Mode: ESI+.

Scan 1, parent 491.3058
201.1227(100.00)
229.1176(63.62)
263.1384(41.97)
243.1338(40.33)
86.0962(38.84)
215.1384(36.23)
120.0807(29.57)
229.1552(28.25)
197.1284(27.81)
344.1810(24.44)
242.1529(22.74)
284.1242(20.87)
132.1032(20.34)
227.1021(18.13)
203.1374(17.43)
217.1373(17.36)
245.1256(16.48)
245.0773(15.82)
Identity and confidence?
Low-mass fragments fit 120.0807 C8H10N+, 86.0962 C5H12N+. Possible markers: 120.0807 (phenylalanine immonium), 86.0962 (leucine or isoleucine immonium). Elutes at 218 s.

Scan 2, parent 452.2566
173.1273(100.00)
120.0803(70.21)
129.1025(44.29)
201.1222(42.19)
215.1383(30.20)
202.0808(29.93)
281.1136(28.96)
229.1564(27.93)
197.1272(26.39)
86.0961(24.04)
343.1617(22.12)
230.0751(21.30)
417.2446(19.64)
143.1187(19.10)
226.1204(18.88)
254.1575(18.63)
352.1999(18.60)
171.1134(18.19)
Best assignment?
Low-mass fragments fit 129.1025 C6H13N2O+, 120.0803 C8H10N+, 86.0961 C5H12N+. Possible markers: 120.0803 (phenylalanine immonium), 86.0961 (leucine or isoleucine immonium). Elutes at 221 s.

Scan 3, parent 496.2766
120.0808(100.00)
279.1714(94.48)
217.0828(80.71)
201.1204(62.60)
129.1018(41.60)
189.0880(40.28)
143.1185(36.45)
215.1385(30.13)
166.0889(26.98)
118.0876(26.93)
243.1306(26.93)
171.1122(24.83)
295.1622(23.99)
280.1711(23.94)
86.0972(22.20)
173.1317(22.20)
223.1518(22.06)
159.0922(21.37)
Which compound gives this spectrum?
Low-mass fragments fit 173.1317 C13H17+, 129.1018 C6H13N2O+, 120.0808 C8H10N+. Possible markers: 120.0808 (phenylalanine immonium). Elutes at 222 s.

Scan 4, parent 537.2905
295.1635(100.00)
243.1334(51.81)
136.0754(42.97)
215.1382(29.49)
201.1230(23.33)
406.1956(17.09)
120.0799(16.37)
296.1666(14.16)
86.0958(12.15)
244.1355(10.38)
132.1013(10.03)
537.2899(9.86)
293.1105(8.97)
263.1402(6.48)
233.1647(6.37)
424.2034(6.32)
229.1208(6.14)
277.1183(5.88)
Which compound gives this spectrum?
C26H41N4O8+; most likely C26H40N4O8 as [M+H]+. No structure assigned. Class: Polypeptides. Elutes at 228 s.
Fragment ions: 537.2899: C26H41N4O8+ (precursor); 406.1956: C20H28N3O6+ loss of C6H13NO2; 277.1183: C14H17N2O4+; 243.1334: C11H19N2O4+; 233.1647: C14H21N2O+; 215.1382: C10H19N2O3+; 201.1230: C9H17N2O3+; 136.0754: C8H10NO+; 132.1013: C6H14NO2+; 120.0799: C8H10N+; 86.0958: C5H12N+

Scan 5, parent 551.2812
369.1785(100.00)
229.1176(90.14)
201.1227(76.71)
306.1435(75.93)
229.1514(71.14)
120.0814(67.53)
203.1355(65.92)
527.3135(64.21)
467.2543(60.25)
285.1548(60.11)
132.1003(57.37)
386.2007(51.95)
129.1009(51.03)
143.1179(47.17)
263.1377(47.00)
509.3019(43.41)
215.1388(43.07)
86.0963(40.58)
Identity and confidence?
C25H39N6O8+; most likely C25H38N6O8 as [M+H]+. No structure assigned. This scan alone may not settle the call. Elutes at 228 s.
Fragment ions: 306.1435: C15H20N3O4+; 229.1176: C10H17N2O4+; 215.1388: C10H19N2O3+; 201.1227: C9H17N2O3+; 143.1179: C7H15N2O+; 120.0814: C8H10N+; 86.0963: C5H12N+

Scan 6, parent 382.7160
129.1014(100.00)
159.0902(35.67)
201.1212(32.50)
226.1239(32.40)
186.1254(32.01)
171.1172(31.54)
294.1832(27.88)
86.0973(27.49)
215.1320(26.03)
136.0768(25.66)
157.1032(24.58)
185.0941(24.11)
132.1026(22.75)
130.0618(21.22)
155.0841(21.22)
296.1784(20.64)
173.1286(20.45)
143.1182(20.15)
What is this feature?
Low-mass fragments fit 173.1286 C8H17N2O2+, 171.1172 C13H15+, 143.1182 C7H15N2O+. Elutes at 228 s.

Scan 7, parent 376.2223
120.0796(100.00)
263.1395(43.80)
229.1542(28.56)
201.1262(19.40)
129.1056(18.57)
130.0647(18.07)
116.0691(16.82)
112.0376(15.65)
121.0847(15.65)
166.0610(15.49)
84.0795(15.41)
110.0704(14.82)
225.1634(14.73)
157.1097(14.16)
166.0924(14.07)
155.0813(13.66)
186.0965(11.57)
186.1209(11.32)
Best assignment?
Best ion formula, uncertain: C20H30N3O4+. This scan alone may not settle the call. Elutes at 232 s.

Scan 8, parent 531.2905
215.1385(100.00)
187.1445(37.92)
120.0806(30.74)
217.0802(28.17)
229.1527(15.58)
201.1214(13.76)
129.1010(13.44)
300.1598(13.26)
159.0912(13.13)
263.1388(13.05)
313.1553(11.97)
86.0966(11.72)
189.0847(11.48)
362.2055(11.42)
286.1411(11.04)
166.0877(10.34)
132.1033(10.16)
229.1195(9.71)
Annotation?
Low-mass fragments fit 159.0912 C10H11N2+, 120.0806 C8H10N+, 86.0966 C5H12N+. Possible markers: 120.0806 (phenylalanine immonium). Elutes at 233 s.

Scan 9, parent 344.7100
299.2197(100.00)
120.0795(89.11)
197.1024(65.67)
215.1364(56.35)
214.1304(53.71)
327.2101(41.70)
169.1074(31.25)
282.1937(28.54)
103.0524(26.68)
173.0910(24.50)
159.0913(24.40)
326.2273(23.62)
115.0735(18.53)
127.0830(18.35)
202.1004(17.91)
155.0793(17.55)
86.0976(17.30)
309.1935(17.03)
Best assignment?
Unknown. Elutes at 236 s.

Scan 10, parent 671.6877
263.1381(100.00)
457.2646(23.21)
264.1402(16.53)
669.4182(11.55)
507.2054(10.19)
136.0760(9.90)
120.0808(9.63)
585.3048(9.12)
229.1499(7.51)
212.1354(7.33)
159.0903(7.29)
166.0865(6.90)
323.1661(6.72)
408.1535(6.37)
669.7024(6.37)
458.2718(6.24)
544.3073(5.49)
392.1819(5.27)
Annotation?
Low-mass fragments fit 166.0865 C9H12NO2+, 136.0760 C8H10NO+, 120.0808 C8H10N+. Elutes at 243 s.

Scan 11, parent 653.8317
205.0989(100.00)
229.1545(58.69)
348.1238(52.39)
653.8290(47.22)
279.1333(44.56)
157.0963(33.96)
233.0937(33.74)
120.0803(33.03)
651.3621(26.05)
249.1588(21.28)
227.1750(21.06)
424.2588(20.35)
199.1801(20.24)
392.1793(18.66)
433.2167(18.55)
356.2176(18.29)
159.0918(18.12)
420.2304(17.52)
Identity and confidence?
Low-mass fragments fit 159.0918 C10H11N2+, 120.0803 C8H10N+. Possible markers: 159.0918 (tryptophan immonium), 120.0803 (phenylalanine immonium). Elutes at 244 s.

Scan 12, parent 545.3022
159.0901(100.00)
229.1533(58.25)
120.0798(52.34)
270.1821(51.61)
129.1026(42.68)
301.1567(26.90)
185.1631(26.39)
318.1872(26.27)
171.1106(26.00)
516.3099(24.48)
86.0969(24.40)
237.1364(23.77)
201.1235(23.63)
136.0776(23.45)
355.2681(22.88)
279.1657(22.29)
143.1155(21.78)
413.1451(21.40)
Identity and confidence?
Low-mass fragments fit 129.1026 C6H13N2O+, 86.0969 C5H12N+. Possible markers: 86.0969 (leucine or isoleucine immonium). Elutes at 253 s.

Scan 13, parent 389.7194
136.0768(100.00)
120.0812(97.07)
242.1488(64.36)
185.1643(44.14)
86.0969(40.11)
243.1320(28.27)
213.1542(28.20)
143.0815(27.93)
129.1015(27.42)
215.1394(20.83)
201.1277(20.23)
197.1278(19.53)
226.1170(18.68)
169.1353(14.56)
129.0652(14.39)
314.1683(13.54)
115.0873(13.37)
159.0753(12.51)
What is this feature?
Low-mass fragments fit 143.0815 C6H11N2O2+, 129.0652 C5H9N2O2+, 120.0812 C8H10N+, 86.0969 C5H12N+. Possible markers: 120.0812 (phenylalanine immonium), 86.0969 (leucine or isoleucine immonium). Elutes at 254 s.

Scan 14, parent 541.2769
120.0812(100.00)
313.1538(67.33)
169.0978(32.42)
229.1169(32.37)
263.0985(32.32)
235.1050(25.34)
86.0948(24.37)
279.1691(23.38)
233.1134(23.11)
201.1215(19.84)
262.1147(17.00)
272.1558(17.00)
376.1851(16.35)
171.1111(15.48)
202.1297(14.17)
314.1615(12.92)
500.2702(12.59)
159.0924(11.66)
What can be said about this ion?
Low-mass fragments fit 120.0812 C8H10N+. Possible markers: 120.0812 (phenylalanine immonium). Elutes at 263 s.

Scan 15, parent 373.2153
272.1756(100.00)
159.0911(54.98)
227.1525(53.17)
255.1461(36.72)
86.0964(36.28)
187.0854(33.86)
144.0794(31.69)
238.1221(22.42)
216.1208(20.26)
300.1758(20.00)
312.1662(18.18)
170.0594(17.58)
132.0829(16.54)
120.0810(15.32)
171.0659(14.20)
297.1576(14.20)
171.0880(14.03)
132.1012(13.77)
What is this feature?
Low-mass fragments fit 159.0911 C10H11N2+, 120.0810 C8H10N+, 86.0964 C5H12N+. Possible markers: 159.0911 (tryptophan immonium), 120.0810 (phenylalanine immonium), 86.0964 (leucine or isoleucine immonium). Elutes at 264 s.

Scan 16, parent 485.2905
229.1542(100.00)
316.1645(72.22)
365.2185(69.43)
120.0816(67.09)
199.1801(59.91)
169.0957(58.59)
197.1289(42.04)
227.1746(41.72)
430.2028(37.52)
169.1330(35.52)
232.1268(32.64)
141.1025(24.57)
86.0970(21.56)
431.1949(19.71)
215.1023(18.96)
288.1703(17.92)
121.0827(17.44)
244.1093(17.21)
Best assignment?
Low-mass fragments fit 141.1025 C7H13N2O+, 86.0970 C5H12N+. Possible markers: 86.0970 (leucine or isoleucine immonium). Elutes at 268 s.

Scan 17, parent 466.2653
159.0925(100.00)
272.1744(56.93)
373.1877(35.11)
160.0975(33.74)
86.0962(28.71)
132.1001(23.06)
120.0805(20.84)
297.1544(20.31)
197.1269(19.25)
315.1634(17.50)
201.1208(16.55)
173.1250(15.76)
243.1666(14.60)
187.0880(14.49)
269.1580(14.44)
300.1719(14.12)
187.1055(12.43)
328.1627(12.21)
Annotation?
Low-mass fragments fit 120.0805 C8H10N+, 86.0962 C5H12N+. Possible markers: 120.0805 (phenylalanine immonium), 86.0962 (leucine or isoleucine immonium). Elutes at 271 s.

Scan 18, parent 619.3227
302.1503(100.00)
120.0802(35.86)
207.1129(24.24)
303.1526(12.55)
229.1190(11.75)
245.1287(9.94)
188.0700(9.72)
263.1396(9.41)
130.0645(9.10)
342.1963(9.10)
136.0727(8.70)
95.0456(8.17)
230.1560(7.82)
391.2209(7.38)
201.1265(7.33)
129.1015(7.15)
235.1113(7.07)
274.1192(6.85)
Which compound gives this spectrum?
Low-mass fragments fit 130.0645 C9H8N+, 120.0802 C8H10N+. Possible markers: 120.0802 (phenylalanine immonium). Elutes at 274 s.

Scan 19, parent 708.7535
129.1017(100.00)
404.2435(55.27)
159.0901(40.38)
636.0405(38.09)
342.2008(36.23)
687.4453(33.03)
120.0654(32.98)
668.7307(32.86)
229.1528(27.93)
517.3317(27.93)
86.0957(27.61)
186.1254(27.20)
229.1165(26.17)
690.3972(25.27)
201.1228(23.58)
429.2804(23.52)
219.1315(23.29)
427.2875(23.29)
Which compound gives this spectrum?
Low-mass fragments fit 120.0654 C4H10NO3+, 86.0957 C5H12N+. Possible markers: 86.0957 (leucine or isoleucine immonium). Elutes at 275 s.

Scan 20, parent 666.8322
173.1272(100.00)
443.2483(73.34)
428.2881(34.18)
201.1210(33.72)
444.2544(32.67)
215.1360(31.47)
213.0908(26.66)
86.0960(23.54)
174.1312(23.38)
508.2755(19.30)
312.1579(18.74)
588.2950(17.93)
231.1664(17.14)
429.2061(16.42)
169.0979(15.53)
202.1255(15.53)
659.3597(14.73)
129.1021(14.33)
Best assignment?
Low-mass fragments fit 129.1021 C6H13N2O+, 86.0960 C5H12N+. Possible markers: 86.0960 (leucine or isoleucine immonium). Elutes at 279 s.

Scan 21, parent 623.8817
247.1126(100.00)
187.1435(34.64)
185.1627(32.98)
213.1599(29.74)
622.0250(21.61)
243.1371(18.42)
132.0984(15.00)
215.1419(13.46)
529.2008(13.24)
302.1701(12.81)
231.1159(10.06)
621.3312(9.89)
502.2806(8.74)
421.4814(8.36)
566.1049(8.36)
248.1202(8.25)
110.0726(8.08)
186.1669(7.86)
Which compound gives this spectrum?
Unknown. Elutes at 282 s.

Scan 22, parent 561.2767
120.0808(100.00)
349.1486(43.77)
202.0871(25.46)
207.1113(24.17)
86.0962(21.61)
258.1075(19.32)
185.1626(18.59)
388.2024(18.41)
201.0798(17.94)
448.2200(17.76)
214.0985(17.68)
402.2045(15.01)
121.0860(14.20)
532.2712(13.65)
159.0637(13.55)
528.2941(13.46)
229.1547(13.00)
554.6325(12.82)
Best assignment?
Low-mass fragments fit 120.0808 C8H10N+, 86.0962 C5H12N+. Possible markers: 120.0808 (phenylalanine immonium), 86.0962 (leucine or isoleucine immonium). Elutes at 287 s.

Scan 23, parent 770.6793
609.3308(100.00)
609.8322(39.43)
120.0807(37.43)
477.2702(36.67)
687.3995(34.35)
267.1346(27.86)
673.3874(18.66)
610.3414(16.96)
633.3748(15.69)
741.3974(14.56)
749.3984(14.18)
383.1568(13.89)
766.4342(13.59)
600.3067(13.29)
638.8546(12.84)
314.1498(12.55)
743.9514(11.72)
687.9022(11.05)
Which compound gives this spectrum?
Best ion formula, uncertain: C53H88NO2+. Much of the strong signal is not assigned to this ion. Elutes at 292 s.

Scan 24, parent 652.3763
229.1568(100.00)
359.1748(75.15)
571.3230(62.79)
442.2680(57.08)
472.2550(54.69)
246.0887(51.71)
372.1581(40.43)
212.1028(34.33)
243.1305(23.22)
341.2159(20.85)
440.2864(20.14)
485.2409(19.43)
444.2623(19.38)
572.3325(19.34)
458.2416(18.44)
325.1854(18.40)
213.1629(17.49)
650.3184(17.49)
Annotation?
Unknown. Elutes at 292 s.

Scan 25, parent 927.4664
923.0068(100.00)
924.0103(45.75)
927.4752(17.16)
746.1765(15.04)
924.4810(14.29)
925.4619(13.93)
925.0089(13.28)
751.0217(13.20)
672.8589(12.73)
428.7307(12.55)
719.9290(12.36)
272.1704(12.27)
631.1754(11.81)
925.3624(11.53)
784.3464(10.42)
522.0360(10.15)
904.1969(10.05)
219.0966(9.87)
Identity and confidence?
Best ion formula, uncertain: C48H72NaO16+. This scan alone may not settle the call. Much of the strong signal is not assigned to this ion. Elutes at 298 s.

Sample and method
Sample origin: Homo sapiens
Acquired on: maXis
Preparation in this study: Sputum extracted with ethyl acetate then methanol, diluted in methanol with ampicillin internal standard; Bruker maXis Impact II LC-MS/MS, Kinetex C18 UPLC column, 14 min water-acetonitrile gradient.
Run details: method: Bruker maXis Impact II, C18 reversed-phase LC-MS/MS; clinical group: cystic fibrosis; material: sputum; extract: ethyl acetate and methanol
Data set: Longitudinal CF Sputum Samples
Tags: Cystic Fibrosis
